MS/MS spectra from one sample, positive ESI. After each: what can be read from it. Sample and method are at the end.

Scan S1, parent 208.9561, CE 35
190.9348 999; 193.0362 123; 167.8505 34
Likely inorganic or metal-containing ion. Confidence 0.65. Retention 6376 s.

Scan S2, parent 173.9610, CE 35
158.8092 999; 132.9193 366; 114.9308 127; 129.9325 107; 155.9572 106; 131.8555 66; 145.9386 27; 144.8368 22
Likely inorganic or metal-containing ion. Confidence 0.65. Retention 6421 s.

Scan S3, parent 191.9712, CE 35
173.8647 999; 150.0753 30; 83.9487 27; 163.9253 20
Likely inorganic or metal-containing ion. Confidence 0.65. Retention 6358 s.

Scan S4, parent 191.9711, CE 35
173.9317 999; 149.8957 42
Likely inorganic or metal-containing ion. Confidence 0.65. The spectrum may be mixed. Retention 6384 s.

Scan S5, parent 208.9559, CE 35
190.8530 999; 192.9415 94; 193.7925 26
Likely inorganic or metal-containing ion. Confidence 0.65. Retention 6373 s.

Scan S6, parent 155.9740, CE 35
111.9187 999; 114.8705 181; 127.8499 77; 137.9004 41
Likely inorganic or metal-containing ion. Confidence 0.65. Retention 6382 s.

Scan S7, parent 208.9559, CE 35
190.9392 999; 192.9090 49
Likely inorganic or metal-containing ion. Confidence 0.65. Retention 6400 s.

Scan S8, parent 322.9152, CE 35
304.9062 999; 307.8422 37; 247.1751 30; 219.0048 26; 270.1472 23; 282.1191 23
Likely inorganic or metal-containing ion. Confidence 0.65. Retention 6352 s.

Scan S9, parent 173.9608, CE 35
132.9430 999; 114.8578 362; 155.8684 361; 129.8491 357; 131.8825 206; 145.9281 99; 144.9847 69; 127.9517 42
Likely inorganic or metal-containing ion. Confidence 0.65. Retention 6388 s.

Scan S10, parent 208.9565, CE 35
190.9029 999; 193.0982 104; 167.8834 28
Likely inorganic or metal-containing ion. Confidence 0.65. Retention 6404 s.

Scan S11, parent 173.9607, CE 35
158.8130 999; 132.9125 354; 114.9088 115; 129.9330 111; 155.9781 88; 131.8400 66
Likely inorganic or metal-containing ion. Confidence 0.65. The spectrum may be mixed. Retention 6394 s.

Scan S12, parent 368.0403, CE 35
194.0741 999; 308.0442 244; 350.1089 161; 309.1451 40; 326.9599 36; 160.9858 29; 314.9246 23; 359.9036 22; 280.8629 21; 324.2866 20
Ranked ion formulas (unconfirmed): C11H16ClN3O7P+, score 0.11. Retention 6374 s.

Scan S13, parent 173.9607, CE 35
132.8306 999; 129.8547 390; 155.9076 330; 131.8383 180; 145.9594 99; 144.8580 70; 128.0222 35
Likely inorganic or metal-containing ion. Confidence 0.65. The spectrum may be mixed. Retention 6367 s.

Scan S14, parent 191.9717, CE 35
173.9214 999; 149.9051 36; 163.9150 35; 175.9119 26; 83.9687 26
Likely inorganic or metal-containing ion. Confidence 0.65. Retention 6352 s.

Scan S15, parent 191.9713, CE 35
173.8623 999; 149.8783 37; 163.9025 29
Likely inorganic or metal-containing ion. Confidence 0.65. Retention 6378 s.

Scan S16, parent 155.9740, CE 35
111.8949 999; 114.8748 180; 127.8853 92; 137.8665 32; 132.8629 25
Likely inorganic or metal-containing ion. Confidence 0.80. Retention 6376 s.

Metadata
Listed for the study as a whole: Petroselinum crispum, blank sample
MS platform: LTQ-FT (Thermo Fisher Scientific)
Run details: cultivar: Paramount; treatment: greenhouse grown, 34S labeled; organism: Petroselinum crispum; tissue: shoot
Title: LC-MS analysis of parsley
